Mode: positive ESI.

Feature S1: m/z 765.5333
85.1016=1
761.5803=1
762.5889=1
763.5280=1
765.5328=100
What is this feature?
Best ion formula, uncertain: C38H78NaO13+. This ion alone may not settle the call. Observed at 414 s.

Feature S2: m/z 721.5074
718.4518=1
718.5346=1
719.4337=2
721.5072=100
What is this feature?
Best ion formula, uncertain: C36H74NaO12+. This ion alone may not settle the call. Observed at 415 s.

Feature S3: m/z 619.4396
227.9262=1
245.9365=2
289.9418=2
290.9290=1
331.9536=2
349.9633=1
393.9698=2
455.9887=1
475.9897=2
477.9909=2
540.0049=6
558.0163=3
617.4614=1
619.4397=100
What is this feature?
Composition C31H64NaO10+; not identified further. This ion alone may not settle the call. Observed at 400 s.

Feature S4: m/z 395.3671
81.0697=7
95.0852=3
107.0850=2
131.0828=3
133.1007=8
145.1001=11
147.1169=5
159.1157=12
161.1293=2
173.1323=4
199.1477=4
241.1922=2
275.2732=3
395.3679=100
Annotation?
Best ion formula, uncertain: C29H47+. Likely class: Steroids and steroid derivatives. Observed at 414 s.
Assigned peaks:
  395.3679: precursor
  275.2732: C20H35+ (loss of C9H12)
  199.1477: C15H19+ (loss of C14H28)
  173.1323: C13H17+
  159.1157: C12H15+
  147.1169: C11H15+
  145.1001: C11H13+
  133.1007: C10H13+
  107.0850: C8H11+
  95.0852: C7H11+
  81.0697: C6H9+
Possible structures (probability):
  Ikshusterol, CCC(CCC(C)C1CCC2C3C(O)C=C4CC(O)CCC4(C)C3CCC12C)C(C)C as [M+H-2H2O]+, p=0.19
  Stigmast-4-ene-3,6-diol, CCC(CCC(C)C1CCC2C3CC(O)C4=CC(O)CCC4(C)C3CCC12C)C(C)C as [M+H-2H2O]+, p=0.04
  CCC(CCC(C)C1CCC2C3C=CC4=CC=CCC4(C)C3CCC12C)C(C)C as [M+H]+, p=0.04
  something else, p=0.73

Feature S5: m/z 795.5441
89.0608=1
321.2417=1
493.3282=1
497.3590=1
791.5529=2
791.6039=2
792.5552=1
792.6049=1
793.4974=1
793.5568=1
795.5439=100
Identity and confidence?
Best ion formula, uncertain: C39H80NaO14+. This ion alone may not settle the call. Observed at 396 s.

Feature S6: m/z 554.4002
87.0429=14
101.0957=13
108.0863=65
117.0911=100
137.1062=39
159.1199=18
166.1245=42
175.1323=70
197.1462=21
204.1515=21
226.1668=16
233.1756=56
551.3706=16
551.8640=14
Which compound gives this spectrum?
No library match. Formula: undetermined. Small ions: 137.1062 C8H13N2+, 117.0911 C6H13O2+, 101.0957 C6H13O+. Observed at 410 s.

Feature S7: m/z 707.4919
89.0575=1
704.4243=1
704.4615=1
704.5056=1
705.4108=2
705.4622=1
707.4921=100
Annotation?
Best ion formula, uncertain: C35H72NaO12+. This ion alone may not settle the call. Observed at 400 s.

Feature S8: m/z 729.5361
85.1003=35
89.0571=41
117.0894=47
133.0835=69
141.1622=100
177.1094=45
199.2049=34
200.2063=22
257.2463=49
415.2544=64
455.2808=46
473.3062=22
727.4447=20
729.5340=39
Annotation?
Best ion formula, uncertain: C37H77O13+. This scan alone may not settle the call. Much of the strong signal is not assigned to this ion. Observed at 398 s.

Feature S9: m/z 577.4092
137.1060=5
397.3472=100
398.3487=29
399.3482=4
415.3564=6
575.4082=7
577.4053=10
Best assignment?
Best ion formula, uncertain: C34H57O7+. This scan alone may not settle the call. Observed at 408 s.

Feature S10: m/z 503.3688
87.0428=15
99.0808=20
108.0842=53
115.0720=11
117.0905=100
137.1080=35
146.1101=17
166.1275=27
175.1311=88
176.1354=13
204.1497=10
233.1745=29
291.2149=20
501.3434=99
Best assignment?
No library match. Formula: undetermined. Small ions: 117.0905 C6H13O2+, 99.0808 C6H11O+. Observed at 399 s.

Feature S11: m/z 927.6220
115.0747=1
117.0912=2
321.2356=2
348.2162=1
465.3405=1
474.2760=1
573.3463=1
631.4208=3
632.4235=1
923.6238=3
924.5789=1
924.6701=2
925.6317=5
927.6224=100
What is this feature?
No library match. Formula: undetermined. Small ions: 117.0912 C6H13O2+. Observed at 395 s.

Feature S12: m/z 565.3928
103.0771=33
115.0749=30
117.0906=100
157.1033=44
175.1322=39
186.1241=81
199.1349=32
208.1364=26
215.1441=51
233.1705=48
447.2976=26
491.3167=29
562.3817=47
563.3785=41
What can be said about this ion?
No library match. Formula: undetermined. Small ions: 117.0906 C6H13O2+, 115.0749 C6H11O2+. Observed at 409 s.

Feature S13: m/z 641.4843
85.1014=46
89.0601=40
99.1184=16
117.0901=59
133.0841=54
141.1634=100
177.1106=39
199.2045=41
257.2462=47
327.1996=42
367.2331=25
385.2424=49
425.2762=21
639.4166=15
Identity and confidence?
Tentatively CCCCCCCCCCOCC(C)OCC(C)OCC(C)OCCOCCOCCOCCOCCOCCOCCO or a related isomer (C33H68O11, [M+H]+). Likely class: Organooxygen compounds. Observed at 400 s.
Assigned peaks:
  385.2424: C17H37O9+
  367.2331: C17H35O8+
  327.1996: C14H31O8+
  257.2462: C16H33O2+
  199.2045: C13H27O+
  141.1634: C10H21+
  117.0901: C6H13O2+
  89.0601: C4H9O2+
  85.1014: C6H13+
Possible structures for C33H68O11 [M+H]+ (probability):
  CCCCCCCCCCOCC(C)OCC(C)OCC(C)OCCOCCOCCOCCOCCOCCOCCO, p=0.61
  something else, p=0.39

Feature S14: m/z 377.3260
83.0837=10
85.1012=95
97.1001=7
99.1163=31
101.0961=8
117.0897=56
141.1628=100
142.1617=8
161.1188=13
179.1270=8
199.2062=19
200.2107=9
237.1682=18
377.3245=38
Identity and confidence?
C21H45O5+; most likely C21H44O5 as [M+H]+. No structure assigned. This scan alone may not settle the call. Observed at 407 s.
Assigned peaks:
  377.3245: precursor
  237.1682: C11H25O5+ (loss of C10H20)
  179.1270: C8H19O4+ (loss of C13H26O)
  141.1628: C10H21+
  117.0897: C6H13O2+
  101.0961: C6H13O+
  99.1163: C7H15+
  97.1001: C7H13+
  85.1012: C6H13+
Possible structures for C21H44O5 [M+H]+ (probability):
  2-[2-[2-(2-tridecoxyethoxy)ethoxy]ethoxy]ethanol, CCCCCCCCCCCCCOCCOCCOCCOCCO, p=0.10
  something else, p=0.90

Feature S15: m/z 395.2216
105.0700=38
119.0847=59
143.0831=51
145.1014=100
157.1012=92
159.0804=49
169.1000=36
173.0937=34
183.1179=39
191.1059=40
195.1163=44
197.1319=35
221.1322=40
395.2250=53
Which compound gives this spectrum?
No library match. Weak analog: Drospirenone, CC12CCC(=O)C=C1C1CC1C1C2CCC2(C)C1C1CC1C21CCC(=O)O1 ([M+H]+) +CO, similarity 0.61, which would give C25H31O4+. Formula: undetermined. Small ions: 169.1000 C13H13+, 157.1012 C12H13+, 145.1014 C11H13+, 119.0847 C9H11+, 105.0700 C8H9+. Observed at 400 s.

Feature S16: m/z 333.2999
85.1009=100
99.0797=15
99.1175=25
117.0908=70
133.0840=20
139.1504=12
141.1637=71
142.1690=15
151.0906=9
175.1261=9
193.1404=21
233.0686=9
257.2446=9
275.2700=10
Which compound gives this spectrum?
Best ion formula, uncertain: C19H41O4+. Observed at 411 s.
Assigned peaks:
  141.1637: C10H21+ (loss of C9H20O4)
  117.0908: C6H13O2+
  99.0797: C6H11O+
  85.1009: C6H13+
Possible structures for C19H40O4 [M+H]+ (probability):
  2-[2-(2-tridecoxyethoxy)ethoxy]ethanol, CCCCCCCCCCCCCOCCOCCOCCO, p=0.21
  CCCCCC(C)C(C)(C)OC(C)COC(C)COC(C)CO, p=0.05
  2-[2-[2-(2-propylheptoxy)propoxy]propoxy]propan-1-ol, CCCCCC(CCC)COC(C)COC(C)COC(C)CO, p=0.05
  2-[2-[2-(4-methylnonan-4-yloxy)propoxy]propoxy]propan-1-ol, CCCCCC(C)(CCC)OC(C)COC(C)COC(C)CO, p=0.04
  CC(CO)OCC(C)OCC(C)OC(C)(C)C(C)CC(C)(C)C, p=0.03
  something else, p=0.62

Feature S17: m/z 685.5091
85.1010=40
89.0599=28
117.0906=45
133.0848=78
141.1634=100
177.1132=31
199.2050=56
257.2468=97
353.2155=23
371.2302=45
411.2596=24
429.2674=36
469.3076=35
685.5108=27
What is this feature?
C35H73O12+; most likely C35H72O12 as [M+H]+. No structure assigned. Likely class: Organooxygen compounds. Observed at 399 s.
Assigned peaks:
  685.5108: precursor
  429.2674: C19H41O10+
  353.2155: C16H33O8+
  257.2468: C16H33O2+
  199.2050: C13H27O+
  141.1634: C10H21+
  133.0848: C6H13O3+
  117.0906: C6H13O2+
  89.0599: C4H9O2+
  85.1010: C6H13+
Possible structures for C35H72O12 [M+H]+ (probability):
  CCCCCCCCCCOCC(C)OCC(C)OCC(C)OCCOCCOCCOCCOCCOCCOCCOCCO (in silico), p=0.21
  something else, p=0.79

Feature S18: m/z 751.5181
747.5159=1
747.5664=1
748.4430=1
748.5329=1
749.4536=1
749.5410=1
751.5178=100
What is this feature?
Best ion formula, uncertain: C37H76NaO13+. This ion alone may not settle the call. Observed at 397 s.

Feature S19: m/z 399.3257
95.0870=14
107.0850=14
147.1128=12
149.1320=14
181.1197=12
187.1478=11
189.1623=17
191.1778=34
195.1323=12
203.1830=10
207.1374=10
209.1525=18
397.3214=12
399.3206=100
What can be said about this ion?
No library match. Formula: undetermined. Small ions: 149.1320 C11H17+, 147.1128 C6H15N2O2+, 107.0850 C8H11+. Observed at 396 s.

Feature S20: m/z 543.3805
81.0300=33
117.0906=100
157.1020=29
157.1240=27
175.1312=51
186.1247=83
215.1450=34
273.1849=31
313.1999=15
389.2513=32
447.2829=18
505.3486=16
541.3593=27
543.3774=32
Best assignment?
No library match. Formula: undetermined. Small ions: 117.0906 C6H13O2+. Observed at 411 s.

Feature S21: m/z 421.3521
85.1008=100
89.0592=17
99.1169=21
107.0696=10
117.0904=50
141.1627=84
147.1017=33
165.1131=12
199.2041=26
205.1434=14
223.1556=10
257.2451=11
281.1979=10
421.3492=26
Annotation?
C23H49O6+; most likely C23H48O6 as [M+H]+. No structure assigned. Observed at 405 s.
Assigned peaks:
  421.3492: precursor
  205.1434: C10H21O4+
  199.2041: C13H27O+
  147.1017: C7H15O3+
  141.1627: C10H21+
  117.0904: C6H13O2+
  107.0696: C4H11O3+
  99.1169: C7H15+
  85.1008: C6H13+
Possible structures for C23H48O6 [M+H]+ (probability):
  CCCCCCCCCCOCC(C)OCC(C)OCC(C)OCCOCCO (in silico), p=0.10
  something else, p=0.90

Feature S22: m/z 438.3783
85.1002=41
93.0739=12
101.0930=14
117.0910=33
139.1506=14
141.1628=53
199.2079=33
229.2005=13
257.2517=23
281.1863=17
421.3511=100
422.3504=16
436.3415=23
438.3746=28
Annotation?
Best ion formula, uncertain: C23H52NO6+. This ion alone may not settle the call. Observed at 405 s.
Assigned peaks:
  438.3746: precursor
  421.3511: C23H49O6+ (loss of NH3)
  141.1628: C10H21+
  117.0910: C6H13O2+
  85.1002: C6H13+

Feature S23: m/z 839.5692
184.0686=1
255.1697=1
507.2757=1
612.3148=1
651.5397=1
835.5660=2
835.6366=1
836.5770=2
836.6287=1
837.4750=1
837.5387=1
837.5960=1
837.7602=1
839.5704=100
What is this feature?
Best ion formula, uncertain: C41H84NaO15+. This ion alone may not settle the call. Observed at 397 s.

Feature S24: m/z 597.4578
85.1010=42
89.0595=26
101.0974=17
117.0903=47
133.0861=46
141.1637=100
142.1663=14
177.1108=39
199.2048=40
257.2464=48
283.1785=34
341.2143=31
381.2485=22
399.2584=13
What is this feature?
Likely CCCCCCCCCCOCC(C)OCC(C)OCC(C)OCCOCCOCCOCCOCCOCCO or a close isomer (C31H64O10, [M+H]+). Observed at 401 s.
Assigned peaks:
  399.2584: C18H39O9+ (loss of C13H26O)
  381.2485: C18H37O8+
  257.2464: C16H33O2+
  199.2048: C13H27O+
  177.1108: C8H17O4+
  141.1637: C10H21+
  133.0861: C6H13O3+
  117.0903: C6H13O2+
  89.0595: C4H9O2+
  85.1010: C6H13+
Possible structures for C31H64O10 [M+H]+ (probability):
  CCCCCCCCCCOCC(C)OCC(C)OCC(C)OCCOCCOCCOCCOCCOCCO, p=0.72
  something else, p=0.28

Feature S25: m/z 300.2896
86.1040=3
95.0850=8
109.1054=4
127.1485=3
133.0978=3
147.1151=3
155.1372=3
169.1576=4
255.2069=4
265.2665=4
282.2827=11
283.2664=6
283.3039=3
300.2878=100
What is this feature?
Composition C18H38NO2+; not identified further. Observed at 396 s.

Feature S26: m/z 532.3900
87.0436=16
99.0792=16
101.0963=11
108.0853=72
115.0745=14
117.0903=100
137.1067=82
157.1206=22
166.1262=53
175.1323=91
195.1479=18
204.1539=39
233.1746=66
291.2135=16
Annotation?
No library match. Formula: undetermined. Small ions: 137.1067 C8H13N2+, 101.0963 C6H13O+, 87.0436 C4H7O2+. Observed at 413 s.

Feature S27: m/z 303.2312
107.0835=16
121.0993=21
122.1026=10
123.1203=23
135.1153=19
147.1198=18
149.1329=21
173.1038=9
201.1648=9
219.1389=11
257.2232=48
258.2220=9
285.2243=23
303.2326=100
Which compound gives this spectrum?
Composition C20H31O2+; not identified further. Observed at 408 s.

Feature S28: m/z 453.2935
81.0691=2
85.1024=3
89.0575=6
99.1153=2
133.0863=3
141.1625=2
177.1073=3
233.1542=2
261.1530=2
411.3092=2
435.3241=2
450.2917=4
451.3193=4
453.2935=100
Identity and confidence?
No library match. Formula: undetermined. Small ions: 133.0863 C6H13O3+, 81.0691 C6H9+. Observed at 395 s.

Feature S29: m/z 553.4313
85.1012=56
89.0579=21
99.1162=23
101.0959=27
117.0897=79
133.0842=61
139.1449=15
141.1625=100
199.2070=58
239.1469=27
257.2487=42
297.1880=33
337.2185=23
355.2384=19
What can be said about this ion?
Best ion formula, uncertain: C29H61O9+. This scan alone may not settle the call. Observed at 403 s.
